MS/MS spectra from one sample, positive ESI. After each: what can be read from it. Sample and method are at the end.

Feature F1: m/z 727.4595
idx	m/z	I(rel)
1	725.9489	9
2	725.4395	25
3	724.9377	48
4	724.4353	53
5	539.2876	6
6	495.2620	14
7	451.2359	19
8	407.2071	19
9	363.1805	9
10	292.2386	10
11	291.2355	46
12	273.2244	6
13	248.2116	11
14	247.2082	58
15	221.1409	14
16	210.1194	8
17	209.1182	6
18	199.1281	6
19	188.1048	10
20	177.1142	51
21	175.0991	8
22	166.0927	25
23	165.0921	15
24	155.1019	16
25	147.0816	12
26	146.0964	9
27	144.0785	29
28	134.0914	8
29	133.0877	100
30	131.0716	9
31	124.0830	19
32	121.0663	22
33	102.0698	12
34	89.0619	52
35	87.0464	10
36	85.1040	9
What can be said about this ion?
Best ion formula, uncertain: C37H68NaO12+. Another ion of the same compound would help confirm this. Elutes at 416 s.

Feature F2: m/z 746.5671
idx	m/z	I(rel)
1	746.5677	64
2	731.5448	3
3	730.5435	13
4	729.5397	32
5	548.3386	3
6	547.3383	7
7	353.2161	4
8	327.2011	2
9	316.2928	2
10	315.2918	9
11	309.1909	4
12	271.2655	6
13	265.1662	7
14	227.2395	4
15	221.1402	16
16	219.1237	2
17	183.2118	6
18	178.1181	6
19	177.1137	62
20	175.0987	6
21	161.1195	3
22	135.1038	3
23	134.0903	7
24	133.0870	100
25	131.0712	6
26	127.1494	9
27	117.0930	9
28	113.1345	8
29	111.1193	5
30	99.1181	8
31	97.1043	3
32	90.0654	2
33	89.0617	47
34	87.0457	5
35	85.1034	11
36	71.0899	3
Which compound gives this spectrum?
Best ion formula, uncertain: C37H80NO13+. A better scan would help confirm this. Confidence 0.66. Elutes at 434 s.
Annotated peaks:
- m/z 87.0457 C4H7O2+
- m/z 99.1181 C7H15+
- m/z 127.1494 C9H19+
- m/z 131.0712 C6H11O3+
- m/z 133.0870 C6H13O3+
- m/z 183.2118 C13H27+
- m/z 271.2655 C17H35O2+
- m/z 309.1909 C14H29O7+
- m/z 353.2161 C16H33O8+
- m/z 729.5397 C37H77O13+ (loss of NH3)
- m/z 746.5677 C37H80NO13+ (precursor)

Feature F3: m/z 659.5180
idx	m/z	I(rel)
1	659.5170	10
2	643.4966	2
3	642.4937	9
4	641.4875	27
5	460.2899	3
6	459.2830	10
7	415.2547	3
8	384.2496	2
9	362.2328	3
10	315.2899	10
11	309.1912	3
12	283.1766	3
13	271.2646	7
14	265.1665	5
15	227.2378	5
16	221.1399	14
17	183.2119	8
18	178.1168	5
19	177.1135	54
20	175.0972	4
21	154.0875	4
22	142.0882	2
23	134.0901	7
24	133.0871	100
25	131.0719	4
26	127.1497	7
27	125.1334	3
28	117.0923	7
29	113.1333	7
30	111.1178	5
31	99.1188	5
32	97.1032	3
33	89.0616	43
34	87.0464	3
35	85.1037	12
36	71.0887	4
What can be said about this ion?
Best ion formula, uncertain: C39H72NaO6+. Elutes at 440 s.
Annotated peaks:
- m/z 111.1178 C8H15+
- m/z 113.1333 C8H17+
- m/z 117.0923 C6H13O2+
- m/z 127.1497 C9H19+
- m/z 175.0972 C8H15O4+
- m/z 183.2119 C13H27+
- m/z 227.2378 C15H31O+
- m/z 265.1665 C12H25O6+
- m/z 271.2646 C17H35O2+
- m/z 315.2899 C19H39O3+
- m/z 659.5170 C39H72NaO6+ (precursor)

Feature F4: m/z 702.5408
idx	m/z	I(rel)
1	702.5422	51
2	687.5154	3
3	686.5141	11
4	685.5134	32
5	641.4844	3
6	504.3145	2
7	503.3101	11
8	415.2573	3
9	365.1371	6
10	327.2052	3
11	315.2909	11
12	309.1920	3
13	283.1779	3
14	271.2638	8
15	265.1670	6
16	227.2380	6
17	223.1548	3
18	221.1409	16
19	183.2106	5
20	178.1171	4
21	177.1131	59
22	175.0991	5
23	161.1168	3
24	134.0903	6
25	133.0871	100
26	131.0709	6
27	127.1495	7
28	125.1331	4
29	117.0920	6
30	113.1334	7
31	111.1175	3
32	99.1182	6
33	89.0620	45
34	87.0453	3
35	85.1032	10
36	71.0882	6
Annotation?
Tentatively CCCCCCCCCCCCCOCCOCCOCCOCCOCCOCCOCCOCCOCCOCCOCCO or a related isomer (C35H72O12, [M+NH4]+). A better scan would help confirm this. Confidence 0.51. Elutes at 434 s.
Candidates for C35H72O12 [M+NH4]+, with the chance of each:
- CCCCCCCCCCCCCOCCOCCOCCOCCOCCOCCOCCOCCOCCOCCOCCO 0.37
- CC(C)CCCCCCCCCCOCCOCCOCCOCCOCCOCCOCCOCCOCCOCCOCCO 0.06
- none of these 0.57
Annotated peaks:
- m/z 99.1182 C7H15+
- m/z 113.1334 C8H17+
- m/z 117.0920 C6H13O2+
- m/z 125.1331 C9H17+
- m/z 127.1495 C9H19+
- m/z 131.0709 C6H11O3+
- m/z 133.0871 C6H13O3+
- m/z 177.1131 C8H17O4+
- m/z 183.2106 C13H27+
- m/z 227.2380 C15H31O+
- m/z 271.2638 C17H35O2+
- m/z 315.2909 C19H39O3+
- m/z 503.3101 C22H47O12+
- m/z 685.5134 C35H73O12+ (loss of NH3)
- m/z 702.5422 C35H76NO12+ (precursor)

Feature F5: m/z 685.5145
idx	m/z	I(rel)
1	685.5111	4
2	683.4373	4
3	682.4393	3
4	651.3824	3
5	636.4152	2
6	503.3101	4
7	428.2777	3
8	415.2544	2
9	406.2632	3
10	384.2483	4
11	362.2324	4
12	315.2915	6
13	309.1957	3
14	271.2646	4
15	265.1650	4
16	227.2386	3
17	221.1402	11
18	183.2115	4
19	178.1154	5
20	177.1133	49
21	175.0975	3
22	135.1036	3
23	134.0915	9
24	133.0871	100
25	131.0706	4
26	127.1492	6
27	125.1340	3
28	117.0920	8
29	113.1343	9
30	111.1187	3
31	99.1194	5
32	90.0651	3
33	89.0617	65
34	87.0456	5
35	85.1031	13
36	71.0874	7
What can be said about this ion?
Tentatively CCCCCCCCCCCCCOCCOCCOCCOCCOCCOCCOCCOCCOCCOCCOCCO or a related isomer (C35H72O12, [M+H]+). Confidence 0.50. Elutes at 438 s.
Candidates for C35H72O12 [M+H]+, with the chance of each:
- CCCCCCCCCCCCCOCCOCCOCCOCCOCCOCCOCCOCCOCCOCCOCCO 0.42
- CC(C)CCCCCCCCCCOCCOCCOCCOCCOCCOCCOCCOCCOCCOCCOCCO 0.05
- none of these 0.53
Annotated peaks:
- m/z 87.0456 C4H7O2+
- m/z 117.0920 C6H13O2+
- m/z 127.1492 C9H19+
- m/z 133.0871 C6H13O3+
- m/z 177.1133 C8H17O4+
- m/z 183.2115 C13H27+
- m/z 221.1402 C10H21O5+
- m/z 315.2915 C19H39O3+
- m/z 503.3101 C22H47O12+
- m/z 685.5111 C35H73O12+ (precursor)

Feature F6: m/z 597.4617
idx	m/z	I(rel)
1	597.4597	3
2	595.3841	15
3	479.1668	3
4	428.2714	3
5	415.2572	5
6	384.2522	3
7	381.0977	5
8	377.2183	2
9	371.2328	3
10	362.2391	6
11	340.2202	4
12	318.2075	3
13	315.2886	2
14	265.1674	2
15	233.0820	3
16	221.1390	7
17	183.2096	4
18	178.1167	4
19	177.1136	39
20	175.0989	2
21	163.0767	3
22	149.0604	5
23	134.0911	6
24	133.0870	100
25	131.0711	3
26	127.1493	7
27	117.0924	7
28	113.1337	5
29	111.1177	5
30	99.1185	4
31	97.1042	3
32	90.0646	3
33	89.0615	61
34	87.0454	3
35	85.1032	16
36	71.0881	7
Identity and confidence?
Ion C31H65O10+, likely [M+H]+ of C31H64O10; structure open. Likely class: Organooxygen compounds. A better scan would help confirm this. Confidence 0.90. Elutes at 437 s.
Candidates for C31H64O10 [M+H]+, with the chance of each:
- CCCCCCCCCCCCCOCCOCCOCCOCCOCCOCCOCCOCCOCCO 0.23
- CC(C)CCCCCCCCCCOCCOCCOCCOCCOCCOCCOCCOCCOCCO 0.04
- CCCCCCCCCCC(C)COCCOCCOCCOCCOCCOCCOCCOCCOCCO 0.03
- none of these 0.70
Annotated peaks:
- m/z 99.1185 C7H15+
- m/z 111.1177 C8H15+
- m/z 113.1337 C8H17+
- m/z 117.0924 C6H13O2+
- m/z 127.1493 C9H19+
- m/z 133.0870 C6H13O3+
- m/z 149.0604 C9H9O2+
- m/z 177.1136 C8H17O4+
- m/z 183.2096 C13H27+
- m/z 221.1390 C10H21O5+
- m/z 415.2572 C18H39O10+
- m/z 597.4597 C31H65O10+ (precursor)

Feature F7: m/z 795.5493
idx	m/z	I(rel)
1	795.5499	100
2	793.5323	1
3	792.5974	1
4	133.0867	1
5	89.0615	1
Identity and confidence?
Best ion formula, uncertain: C39H80NaO14+. Another ion of the same compound would help confirm this. Elutes at 434 s.

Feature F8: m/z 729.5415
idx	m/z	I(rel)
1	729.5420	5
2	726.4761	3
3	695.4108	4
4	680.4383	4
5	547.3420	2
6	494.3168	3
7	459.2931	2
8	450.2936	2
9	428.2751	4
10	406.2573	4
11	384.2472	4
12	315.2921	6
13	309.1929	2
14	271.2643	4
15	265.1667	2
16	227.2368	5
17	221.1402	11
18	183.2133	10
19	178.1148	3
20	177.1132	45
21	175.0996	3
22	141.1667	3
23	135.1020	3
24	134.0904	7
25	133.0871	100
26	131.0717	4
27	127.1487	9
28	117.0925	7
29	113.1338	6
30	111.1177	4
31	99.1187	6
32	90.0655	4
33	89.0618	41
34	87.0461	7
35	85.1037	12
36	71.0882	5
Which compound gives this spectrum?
Best ion formula, uncertain: C37H77O13+. Another ion of the same compound would help confirm this. Confidence 0.86. Elutes at 440 s.
Annotated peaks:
- m/z 111.1177 C8H15+
- m/z 113.1338 C8H17+
- m/z 117.0925 C6H13O2+
- m/z 127.1487 C9H19+
- m/z 131.0717 C6H11O3+
- m/z 133.0871 C6H13O3+
- m/z 177.1132 C8H17O4+
- m/z 221.1402 C10H21O5+
- m/z 227.2368 C15H31O+
- m/z 271.2643 C17H35O2+
- m/z 315.2921 C19H39O3+
- m/z 729.5420 C37H77O13+ (precursor)

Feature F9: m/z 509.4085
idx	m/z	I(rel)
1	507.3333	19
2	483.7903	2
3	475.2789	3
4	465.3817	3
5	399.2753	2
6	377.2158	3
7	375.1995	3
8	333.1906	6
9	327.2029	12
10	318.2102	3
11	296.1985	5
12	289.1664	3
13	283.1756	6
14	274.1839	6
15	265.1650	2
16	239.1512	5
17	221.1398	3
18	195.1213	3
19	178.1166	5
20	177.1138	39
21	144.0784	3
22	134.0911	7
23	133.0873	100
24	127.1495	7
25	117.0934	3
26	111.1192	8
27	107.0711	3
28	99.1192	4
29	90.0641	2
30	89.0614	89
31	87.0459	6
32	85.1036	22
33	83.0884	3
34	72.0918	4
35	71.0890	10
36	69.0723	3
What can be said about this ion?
Ion C27H57O8+, likely [M+H]+ of C27H56O8; structure open. Likely class: Organooxygen compounds. A better scan would help confirm this. Confidence 0.87. Elutes at 438 s.
Candidates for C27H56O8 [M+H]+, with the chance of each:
- CCCCCCCCCCCCCOCCOCCOCCOCCOCCOCCOCCO 0.10
- CC(C)CCCCCCCCCCOCCOCCOCCOCCOCCOCCOCCO 0.08
- none of these 0.82
Annotated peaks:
- m/z 127.1495 C9H19+
- m/z 239.1512 C10H23O6+
- m/z 283.1756 C12H27O7+
- m/z 327.2029 C14H31O8+

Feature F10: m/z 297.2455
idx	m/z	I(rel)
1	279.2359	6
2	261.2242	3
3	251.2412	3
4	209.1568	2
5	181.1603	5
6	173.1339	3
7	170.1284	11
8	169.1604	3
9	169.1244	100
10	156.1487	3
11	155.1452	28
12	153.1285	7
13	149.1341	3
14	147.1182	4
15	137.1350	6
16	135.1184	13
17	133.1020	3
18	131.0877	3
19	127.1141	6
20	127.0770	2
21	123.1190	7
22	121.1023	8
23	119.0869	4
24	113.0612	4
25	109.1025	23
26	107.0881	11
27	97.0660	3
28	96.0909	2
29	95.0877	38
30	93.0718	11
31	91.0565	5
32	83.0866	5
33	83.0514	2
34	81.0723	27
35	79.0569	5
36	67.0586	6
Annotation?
Composition C18H33O3+; not identified further. A better scan would help confirm this. Some main peaks are unassigned, so the spectrum may be mixed. Elutes at 422 s.

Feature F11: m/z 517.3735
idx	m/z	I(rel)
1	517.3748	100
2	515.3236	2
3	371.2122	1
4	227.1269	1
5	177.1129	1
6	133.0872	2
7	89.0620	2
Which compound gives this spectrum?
Best ion formula, uncertain: C26H54NaO8+. Another ion of the same compound would help confirm this. Elutes at 428 s.

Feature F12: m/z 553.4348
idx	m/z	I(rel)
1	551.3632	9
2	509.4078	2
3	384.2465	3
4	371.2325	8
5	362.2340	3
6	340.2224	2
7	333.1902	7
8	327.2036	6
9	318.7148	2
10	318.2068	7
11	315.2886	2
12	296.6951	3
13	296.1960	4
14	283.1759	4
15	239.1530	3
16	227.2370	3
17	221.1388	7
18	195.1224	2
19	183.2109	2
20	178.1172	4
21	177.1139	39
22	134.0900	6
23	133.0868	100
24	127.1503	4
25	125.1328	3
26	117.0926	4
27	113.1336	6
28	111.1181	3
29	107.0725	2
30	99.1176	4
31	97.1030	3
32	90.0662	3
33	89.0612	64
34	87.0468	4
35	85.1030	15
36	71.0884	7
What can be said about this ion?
Ion C29H61O9+, likely [M+H]+ of C29H60O9; structure open. Likely class: Organooxygen compounds. A better scan would help confirm this. Confidence 0.88. Elutes at 439 s.
Candidates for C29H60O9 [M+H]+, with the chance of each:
- CCCCCCCCCCCCCOCCOCCOCCOCCOCCOCCOCCOCCO 0.19
- none of these 0.81
Annotated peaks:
- m/z 89.0612 C4H9O2+
- m/z 113.1336 C8H17+
- m/z 117.0926 C6H13O2+
- m/z 133.0868 C6H13O3+
- m/z 177.1139 C8H17O4+
- m/z 221.1388 C10H21O5+
- m/z 327.2036 C14H31O8+

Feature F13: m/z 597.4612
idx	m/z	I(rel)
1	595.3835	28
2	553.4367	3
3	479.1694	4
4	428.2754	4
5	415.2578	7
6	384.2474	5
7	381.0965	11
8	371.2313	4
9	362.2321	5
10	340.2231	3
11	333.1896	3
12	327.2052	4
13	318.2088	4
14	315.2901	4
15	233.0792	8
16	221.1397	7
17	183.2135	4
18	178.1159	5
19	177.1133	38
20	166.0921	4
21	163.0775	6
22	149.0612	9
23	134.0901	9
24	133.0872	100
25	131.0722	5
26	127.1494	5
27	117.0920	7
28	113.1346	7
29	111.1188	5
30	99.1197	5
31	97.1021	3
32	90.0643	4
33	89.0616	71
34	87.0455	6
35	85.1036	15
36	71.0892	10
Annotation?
Ion C31H65O10+, likely [M+H]+ of C31H64O10; structure open. Likely class: Organooxygen compounds. A better scan would help confirm this. Confidence 0.90. Elutes at 436 s.
Candidates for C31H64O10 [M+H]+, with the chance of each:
- CCCCCCCCCCCCCOCCOCCOCCOCCOCCOCCOCCOCCOCCO 0.21
- CC(C)CCCCCCCCCCOCCOCCOCCOCCOCCOCCOCCOCCOCCO 0.03
- CCCCCCCCCCC(C)COCCOCCOCCOCCOCCOCCOCCOCCOCCO 0.03
- none of these 0.73
Annotated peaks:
- m/z 87.0455 C4H7O2+
- m/z 117.0920 C6H13O2+
- m/z 127.1494 C9H19+
- m/z 133.0872 C6H13O3+
- m/z 149.0612 C9H9O2+
- m/z 177.1133 C8H17O4+
- m/z 221.1397 C10H21O5+
- m/z 415.2578 C18H39O10+

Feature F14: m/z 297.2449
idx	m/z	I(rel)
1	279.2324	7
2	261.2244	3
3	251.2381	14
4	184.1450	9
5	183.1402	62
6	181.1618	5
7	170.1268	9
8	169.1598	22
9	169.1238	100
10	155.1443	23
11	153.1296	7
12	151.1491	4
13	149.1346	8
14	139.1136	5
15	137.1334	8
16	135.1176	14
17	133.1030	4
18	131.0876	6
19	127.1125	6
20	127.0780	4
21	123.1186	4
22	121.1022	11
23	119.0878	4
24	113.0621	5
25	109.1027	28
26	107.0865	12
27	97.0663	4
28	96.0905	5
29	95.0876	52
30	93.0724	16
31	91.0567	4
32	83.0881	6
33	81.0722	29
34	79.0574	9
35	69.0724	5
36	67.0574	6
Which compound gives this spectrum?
Composition C18H33O3+; not identified further. A better scan would help confirm this. Confidence 0.98. Elutes at 424 s.
Annotated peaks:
- m/z 107.0865 C8H11+
- m/z 109.1027 C8H13+
- m/z 121.1022 C9H13+
- m/z 127.1125 C8H15O+
- m/z 135.1176 C10H15+
- m/z 137.1334 C10H17+
- m/z 151.1491 C11H19+
- m/z 155.1443 C10H19O+
- m/z 169.1238 C10H17O2+
- m/z 169.1598 C11H21O+
- m/z 251.2381 C17H31O+ (loss of CH2O2)
- m/z 279.2324 C18H31O2+ (loss of H2O)

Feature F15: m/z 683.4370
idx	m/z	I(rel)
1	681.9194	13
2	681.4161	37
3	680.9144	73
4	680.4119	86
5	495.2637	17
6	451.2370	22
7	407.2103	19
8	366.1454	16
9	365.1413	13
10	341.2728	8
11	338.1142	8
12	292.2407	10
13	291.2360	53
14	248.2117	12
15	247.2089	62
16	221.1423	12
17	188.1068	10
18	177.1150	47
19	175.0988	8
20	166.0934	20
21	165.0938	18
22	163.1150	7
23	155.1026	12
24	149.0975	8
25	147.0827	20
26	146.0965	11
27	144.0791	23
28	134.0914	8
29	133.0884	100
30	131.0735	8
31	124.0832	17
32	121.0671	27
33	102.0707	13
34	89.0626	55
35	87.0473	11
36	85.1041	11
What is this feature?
Best ion formula, uncertain: C35H64NaO11+. A better scan would help confirm this. Elutes at 418 s.

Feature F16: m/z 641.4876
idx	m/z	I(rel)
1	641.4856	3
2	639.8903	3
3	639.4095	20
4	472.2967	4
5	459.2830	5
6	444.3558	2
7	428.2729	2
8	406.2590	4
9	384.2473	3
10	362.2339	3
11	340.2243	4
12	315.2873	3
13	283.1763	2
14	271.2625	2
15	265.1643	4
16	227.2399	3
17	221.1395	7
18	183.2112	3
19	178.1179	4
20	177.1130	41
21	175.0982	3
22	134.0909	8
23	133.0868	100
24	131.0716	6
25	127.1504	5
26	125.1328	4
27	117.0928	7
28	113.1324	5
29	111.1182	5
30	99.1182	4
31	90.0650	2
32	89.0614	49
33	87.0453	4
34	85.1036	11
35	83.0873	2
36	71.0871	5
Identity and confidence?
Ion C33H69O11+, likely [M+H]+ of C33H68O11; structure open. Likely class: Organooxygen compounds. A better scan would help confirm this. Confidence 0.85. Elutes at 436 s.
Candidates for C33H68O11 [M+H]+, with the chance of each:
- C13-Alcohol-10-ethoxylate, CCCCCCCCCCCCCOCCOCCOCCOCCOCCOCCOCCOCCOCCOCCO 0.27
- none of these 0.73
Annotated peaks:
- m/z 71.0871 C5H11+
- m/z 89.0614 C4H9O2+
- m/z 99.1182 C7H15+
- m/z 111.1182 C8H15+
- m/z 113.1324 C8H17+
- m/z 131.0716 C6H11O3+
- m/z 133.0868 C6H13O3+
- m/z 177.1130 C8H17O4+
- m/z 221.1395 C10H21O5+
- m/z 459.2830 C20H43O11+
- m/z 641.4856 C33H69O11+ (precursor)

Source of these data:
Species: Homo sapiens
MS platform: maXis
Preparation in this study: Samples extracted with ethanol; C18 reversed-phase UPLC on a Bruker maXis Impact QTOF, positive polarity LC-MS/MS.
Clinical group: healthy late preterm infant
Method: C18 RP-UPLC maXis Impact positive mode
Material: oral cavity swab
